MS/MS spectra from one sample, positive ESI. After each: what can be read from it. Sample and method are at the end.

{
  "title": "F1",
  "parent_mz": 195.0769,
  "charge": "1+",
  "ions": [[89.060, 8], [109.959, 24], [125.072, 100, "C6H9N2O+ (loss of C3H2O2)"], [136.077, 6, "C8H10NO+ (loss of CHNO2)"], [138.067, 8], [153.066, 21, "C7H9N2O2+ (loss of C2H2O)"], [153.950, 6], [167.119, 5], [177.103, 26], [195.078, 61, "C9H11N2O3+ (precursor)"]]
}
Composition C9H11N2O3+; not identified further. A better scan would help confirm this. It comes off at 0.5 min.

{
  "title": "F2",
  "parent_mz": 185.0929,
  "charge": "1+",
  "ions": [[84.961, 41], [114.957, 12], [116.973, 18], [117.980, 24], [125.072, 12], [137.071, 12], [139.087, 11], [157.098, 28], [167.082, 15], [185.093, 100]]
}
Composition C8H13N2O3+; not identified further. A better scan would help confirm this. It comes off at 0.5 min.

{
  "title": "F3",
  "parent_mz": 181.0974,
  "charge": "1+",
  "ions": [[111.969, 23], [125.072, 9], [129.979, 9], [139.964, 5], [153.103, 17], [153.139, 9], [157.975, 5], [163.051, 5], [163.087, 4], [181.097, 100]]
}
Tentative composition C9H13N2O2+. A better scan would help confirm this. It comes off at 0.6 min.

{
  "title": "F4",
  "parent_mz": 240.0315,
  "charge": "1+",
  "ions": [[107.989, 11, "C3H3NNaS+ (loss of C5H8O4)"], [155.032, 70, "C5H8NaO4+ (loss of C3H3NS)"], [180.981, 5], [198.992, 8], [217.002, 7], [240.031, 100, "C8H11NNaO4S+ (precursor)"]]
}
Tentative composition C8H11NNaO4S+. A better scan would help confirm this. It comes off at 0.7 min.

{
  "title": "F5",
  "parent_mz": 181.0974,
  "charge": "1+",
  "ions": [[84.082, 16, "C5H10N+ (loss of C4H3NO2)"], [111.969, 15], [123.056, 5, "C6H7N2O+ (loss of C3H6O)"], [125.072, 18, "C6H9N2O+ (loss of C3H4O)"], [129.980, 12], [152.083, 6], [153.103, 30, "C8H13N2O+ (loss of CO)"], [153.139, 15], [163.088, 9, "C9H11N2O+ (loss of H2O)"], [181.097, 100, "C9H13N2O2+ (precursor)"]]
}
Tentative composition C9H13N2O2+. It comes off at 1.0 min.

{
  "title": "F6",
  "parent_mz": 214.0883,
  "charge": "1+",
  "ions": [[84.961, 3], [127.087, 4], [156.081, 8, "C11H10N+ (loss of C2H2O2)"], [167.074, 3, "C12H9N+•"], [168.081, 23, "C12H10N+ (loss of CH2O2)"], [182.051, 4], [186.092, 4, "C12H12NO+ (loss of CO)"], [196.076, 18, "C13H10NO+ (loss of H2O)"], [197.092, 4], [214.087, 100, "C13H12NO2+ (precursor)"]]
}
Likely formula C13H11NO2 ([M+H]+, ion C13H12NO2+). It comes off at 1.0 min.

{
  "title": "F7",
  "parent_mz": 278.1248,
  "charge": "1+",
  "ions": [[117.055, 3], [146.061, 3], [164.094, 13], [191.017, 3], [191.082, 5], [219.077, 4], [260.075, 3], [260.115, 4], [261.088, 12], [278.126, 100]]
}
Precursor loses H2O to 260.115. By mass alone: 164.094 C7H10N5+, 117.055 C5H9O3+. Formula candidates: C12H16N5O3+ (score 0.49, explains 70%). It comes off at 1.0 min.

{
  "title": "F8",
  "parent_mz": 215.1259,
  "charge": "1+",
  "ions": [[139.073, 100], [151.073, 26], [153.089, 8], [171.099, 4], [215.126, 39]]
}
[M+H]+ of C7H14N6O2; a weak lead is 2-N,4-N-bis(methoxymethyl)-1,3,5-triazine-2,4,6-triamine, COCNc1nc(N)nc(NCOC)n1 or something close to it. It comes off at 1.0 min.
Ranked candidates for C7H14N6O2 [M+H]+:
  2-N,2-N-bis(methoxymethyl)-1,3,5-triazine-2,4,6-triamine, COCN(COC)c1nc(N)nc(N)n1 0.30
  2-N,4-N-bis(methoxymethyl)-1,3,5-triazine-2,4,6-triamine, COCNc1nc(N)nc(NCOC)n1 0.30
  something else 0.40

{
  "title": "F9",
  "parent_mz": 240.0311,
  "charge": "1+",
  "ions": [[107.989, 13, "C3H3NNaS+ (loss of C5H8O4)"], [113.022, 4, "C3H6NaO3+ (loss of C5H5NOS)"], [149.999, 4, "C5H5NNaOS+ (loss of C3H6O3)"], [155.032, 70, "C5H8NaO4+ (loss of C3H3NS)"], [240.031, 100, "C8H11NNaO4S+ (precursor)"]]
}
Likely formula C8H11NO4S ([M+Na]+, ion C8H11NNaO4S+). A better scan would help confirm this. It comes off at 1.1 min.

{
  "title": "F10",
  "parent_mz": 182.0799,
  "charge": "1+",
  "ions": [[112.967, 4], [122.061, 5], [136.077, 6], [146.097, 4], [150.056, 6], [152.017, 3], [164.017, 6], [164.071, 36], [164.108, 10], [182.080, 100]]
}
By mass alone: 122.061 C7H8NO+. It comes off at 1.2 min.

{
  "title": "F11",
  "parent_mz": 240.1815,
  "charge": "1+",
  "ions": [[89.061, 43, "C4H9O2+ (loss of C6H17NO3)"], [107.071, 4, "C4H11O3+ from *OCCOCCO"], [133.087, 27], [151.097, 5, "C6H15O4+ from *OCCOCCOCCO"], [177.113, 7, "C8H17O4+ (loss of C2H9NO)"], [195.124, 100, "C8H19O5+ (loss of C2H7N)"]]
}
Likely 3,6,9,12-Tetraoxatetradecan-1-ol, CCOCCOCCOCCOCCO (C10H22O5, [M+NH4]+). Likely class: Organooxygen compounds. It comes off at 1.2 min.
Ranked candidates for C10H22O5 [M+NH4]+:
  3,6,9,12-Tetraoxatetradecan-1-ol, CCOCCOCCOCCOCCO 0.73
  something else 0.27

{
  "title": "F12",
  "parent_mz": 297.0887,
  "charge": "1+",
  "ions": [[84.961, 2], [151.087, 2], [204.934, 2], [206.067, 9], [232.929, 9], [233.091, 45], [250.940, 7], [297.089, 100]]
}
Tentative composition C16H13N2O4+. This spectrum alone may not be enough to confirm it. It comes off at 1.2 min.

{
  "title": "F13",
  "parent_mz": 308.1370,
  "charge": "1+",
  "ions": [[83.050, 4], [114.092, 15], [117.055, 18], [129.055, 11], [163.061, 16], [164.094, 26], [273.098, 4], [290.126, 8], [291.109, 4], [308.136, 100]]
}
Precursor loses H2O to 290.126. By mass alone: 164.094 C7H10N5+, 129.055 C6H9O3+, 117.055 C5H9O3+, 114.092 C6H12NO+, 83.050 C5H7O+. It comes off at 1.3 min.

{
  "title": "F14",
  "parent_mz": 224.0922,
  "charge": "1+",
  "ions": [[113.965, 8], [141.959, 8], [155.975, 11], [159.970, 8], [164.071, 52, "C9H10NO2+ (loss of C2H4O2)"], [177.957, 5], [188.071, 4, "C11H10NO2+ (loss of 2 H2O)"], [200.974, 8], [206.083, 6, "C11H12NO3+ (loss of H2O)"], [224.092, 100, "C11H14NO4+ (precursor)"]]
}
Tentative composition C11H14NO4+. This spectrum alone may not be enough to confirm it. It comes off at 1.3 min.

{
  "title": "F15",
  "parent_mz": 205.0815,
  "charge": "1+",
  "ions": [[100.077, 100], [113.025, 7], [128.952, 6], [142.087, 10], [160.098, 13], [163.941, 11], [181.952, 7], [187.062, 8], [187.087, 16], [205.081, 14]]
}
By mass alone: 100.077 C5H10NO+. It comes off at 1.3 min.

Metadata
Listed for the study as a whole: Epicoccum, Bacillus
MS platform: Q Exactive
Study design: Crude extracts of fungal and bacterial strains isolated from citrus trees under high citrus greening (HLB) pressure were profiled by LC-MS. All strains inhibited Liberibacter crescens in vitro. The design has no replicated comparison groups.
Preparation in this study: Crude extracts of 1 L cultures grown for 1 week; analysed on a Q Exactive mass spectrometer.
Sample metadata: material: crude extract of culture; time: 1 week; setting: light
Dataset: Florida Citrus Strains crude extracts - 02212020
Accession: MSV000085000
